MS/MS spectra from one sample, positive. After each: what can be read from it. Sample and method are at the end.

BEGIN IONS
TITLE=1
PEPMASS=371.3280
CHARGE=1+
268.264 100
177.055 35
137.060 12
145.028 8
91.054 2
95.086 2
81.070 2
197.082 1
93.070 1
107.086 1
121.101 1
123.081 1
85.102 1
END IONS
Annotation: Ion formula probably C21H43N2O3+. tR 11.0 min.
Peaks: m/z 268.264 C17H34NO+ | m/z 137.060 C8H9O2+

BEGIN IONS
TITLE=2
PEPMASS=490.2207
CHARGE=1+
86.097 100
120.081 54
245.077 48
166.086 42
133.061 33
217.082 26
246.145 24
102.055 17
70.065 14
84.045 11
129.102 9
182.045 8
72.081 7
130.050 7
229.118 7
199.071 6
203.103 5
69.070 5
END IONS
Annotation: Small ions: 130.050 C5H8NO3+, 129.102 C6H13N2O+, 120.081 C8H10N+, 102.055 C4H8NO2+, 86.097 C5H12N+, 84.045 C4H6NO+, 72.081 C4H10N+, 70.065 C4H8N+, 69.070 C5H9+. tR 1.7 min.

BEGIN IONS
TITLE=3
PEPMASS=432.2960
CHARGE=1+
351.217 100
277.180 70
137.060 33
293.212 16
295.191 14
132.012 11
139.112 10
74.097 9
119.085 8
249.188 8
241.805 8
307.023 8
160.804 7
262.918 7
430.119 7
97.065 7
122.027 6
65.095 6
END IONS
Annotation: Small ions: 139.112 C9H15O+, 119.085 C9H11+, 97.065 C6H9O+, 74.097 C4H12N+. tR 9.7 min.

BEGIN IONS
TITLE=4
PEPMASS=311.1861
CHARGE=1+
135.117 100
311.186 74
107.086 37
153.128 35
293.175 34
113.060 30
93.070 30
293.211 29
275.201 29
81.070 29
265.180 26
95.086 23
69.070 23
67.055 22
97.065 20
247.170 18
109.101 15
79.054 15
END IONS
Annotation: The ion is C17H27O5+. A better scan would help confirm this. tR 9.0 min.
Peaks: m/z 311.186 C17H27O5+ (precursor) | m/z 293.175 C17H25O4+ | m/z 265.180 C16H25O3+ | m/z 247.170 C16H23O2+ | m/z 153.128 C10H17O+ | m/z 135.117 C10H15+ | m/z 113.060 C6H9O2+ | m/z 109.101 C8H13+ | m/z 107.086 C8H11+ | m/z 97.065 C6H9O+ | m/z 95.086 C7H11+ | m/z 93.070 C7H9+ | m/z 81.070 C6H9+ | m/z 79.054 C6H7+ | m/z 69.070 C5H9+ | m/z 67.055 C5H7+

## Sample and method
Source given for the study: 818|Bacteroides thetaiotaomicron
Acquired on: Q Exactive
Preparation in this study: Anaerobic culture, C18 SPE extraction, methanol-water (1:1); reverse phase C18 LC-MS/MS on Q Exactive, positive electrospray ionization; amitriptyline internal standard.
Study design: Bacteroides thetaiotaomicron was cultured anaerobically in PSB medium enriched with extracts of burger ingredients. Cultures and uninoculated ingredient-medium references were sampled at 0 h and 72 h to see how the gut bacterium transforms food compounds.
Sample metadata: time: 72 h; method: C18 reverse phase, positive mode, Q Exactive; extract: C18 SPE, methanol-water (1:1); treatment: Pickles extract; medium: PSB
Project: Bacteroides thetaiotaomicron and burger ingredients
